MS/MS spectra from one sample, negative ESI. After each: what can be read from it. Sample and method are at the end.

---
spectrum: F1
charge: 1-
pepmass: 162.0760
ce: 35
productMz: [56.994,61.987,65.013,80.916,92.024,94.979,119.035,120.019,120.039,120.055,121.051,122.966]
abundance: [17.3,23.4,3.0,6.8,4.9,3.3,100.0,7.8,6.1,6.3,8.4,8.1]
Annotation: Low-mass fragments fit 121.051 C5H5N4-, 120.055 C6H6N3-, 119.035 C5H3N4-. No confident formula. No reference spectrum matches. tR 482 s.

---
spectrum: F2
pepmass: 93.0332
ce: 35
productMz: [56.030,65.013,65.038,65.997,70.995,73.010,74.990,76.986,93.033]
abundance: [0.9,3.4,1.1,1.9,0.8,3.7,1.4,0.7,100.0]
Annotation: Mass differences fit CO to 65.038. Low-mass fragments fit 65.038 C5H5-. No confident formula. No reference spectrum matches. tR 455 s.

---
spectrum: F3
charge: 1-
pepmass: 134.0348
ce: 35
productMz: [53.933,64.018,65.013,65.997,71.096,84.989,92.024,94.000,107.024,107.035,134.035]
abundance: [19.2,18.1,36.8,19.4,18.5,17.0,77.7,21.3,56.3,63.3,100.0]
annotation: [null,"C4H2N- loss of C2H2N2O","C3HN2- loss of C3H3NO","C3NO- loss of C3H4N2",null,null,"C4H2N3- loss of C2H2O",null,"C5H3N2O- loss of HCN",null,"C6H4N3O- precursor"]
Annotation: Best ion formula, uncertain: C6H4N3O-. Estimated probability 0.72. tR 449 s.
Structure candidates for C6H5N3O [M-H]-, most likely first: 5% 5H-imidazo[4,5-c]pyridin-6-ol, Oc1cc2ncnc-2c[nH]1; 4% 3H-Imidazo[4,5-b]pyridine, 4-oxide, On1cccc2ncnc1-2; 3% On1ccc2ncnc-2c1; 3% 1H-pyrrolo[2,3-b]pyrazin-6-ol, Oc1cc2[nH]ccnc-2n1; 85% none of these

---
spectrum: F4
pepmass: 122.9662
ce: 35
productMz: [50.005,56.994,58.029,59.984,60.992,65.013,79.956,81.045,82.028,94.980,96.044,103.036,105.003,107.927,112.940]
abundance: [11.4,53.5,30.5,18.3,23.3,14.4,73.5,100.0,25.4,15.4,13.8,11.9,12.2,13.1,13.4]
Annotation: No confident formula. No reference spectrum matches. tR 452 s.

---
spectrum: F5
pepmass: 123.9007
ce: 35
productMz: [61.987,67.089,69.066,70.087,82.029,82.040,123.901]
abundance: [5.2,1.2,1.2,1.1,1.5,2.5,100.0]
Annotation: No confident formula. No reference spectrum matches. tR 440 s.

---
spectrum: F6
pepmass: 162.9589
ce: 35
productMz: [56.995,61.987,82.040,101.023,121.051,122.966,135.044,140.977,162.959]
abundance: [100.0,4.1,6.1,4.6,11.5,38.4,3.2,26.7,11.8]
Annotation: No confident formula. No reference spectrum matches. tR 434 s.

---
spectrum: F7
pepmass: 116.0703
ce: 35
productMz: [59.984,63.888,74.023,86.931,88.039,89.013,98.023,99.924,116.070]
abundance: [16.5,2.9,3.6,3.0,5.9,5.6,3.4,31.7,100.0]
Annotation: Mass differences fit C2H4 to 88.039, C3H6 to 74.023. No confident formula. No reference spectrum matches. tR 472 s.

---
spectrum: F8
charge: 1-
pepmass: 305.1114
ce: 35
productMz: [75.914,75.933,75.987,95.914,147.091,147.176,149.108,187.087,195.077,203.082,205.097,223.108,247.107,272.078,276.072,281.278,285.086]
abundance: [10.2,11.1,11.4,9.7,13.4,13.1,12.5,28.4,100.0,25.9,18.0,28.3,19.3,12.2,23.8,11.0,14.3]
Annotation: Best ion formula, uncertain: C13H18N2NaO5-. This ion alone may not settle the call. tR 441 s.

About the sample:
MS platform: Q Exactive
Sample metadata: treatment: 13C7,15N-labelled homarine; method: HILIC negative mode DDA; dose: 90 nM; setting: Puget Sound seawater, 8 m depth, summer; latitude and longitude as deposited: 48.15 N, 123.01 W; time: 48 hours; material: marine particulate matter on filter
Study: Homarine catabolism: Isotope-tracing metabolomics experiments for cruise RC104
